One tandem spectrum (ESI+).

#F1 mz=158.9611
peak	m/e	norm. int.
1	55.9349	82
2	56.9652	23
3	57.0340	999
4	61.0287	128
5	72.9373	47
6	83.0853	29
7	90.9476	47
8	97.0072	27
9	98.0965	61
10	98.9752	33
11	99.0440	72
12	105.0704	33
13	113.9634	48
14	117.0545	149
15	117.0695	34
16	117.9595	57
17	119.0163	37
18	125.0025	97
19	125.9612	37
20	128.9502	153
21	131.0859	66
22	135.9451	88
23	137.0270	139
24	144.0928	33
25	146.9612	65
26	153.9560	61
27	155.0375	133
Likely inorganic or metal-containing ion. (p = 0.80). RT = 2.9 min

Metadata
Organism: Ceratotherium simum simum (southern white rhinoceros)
Instrument: Q Exactive
Sample metadata: method: C18 reverse phase, positive ESI, Q Exactive; material: feces; extract: methanol-water (1:1); latitude and longitude as deposited: 32.88 N, 117.23 W; setting: zoo; health: healthy; sex: female
Project: SD Zoo - Rhino fecal samples 2019
Keywords: Rhino, fecal
Accession: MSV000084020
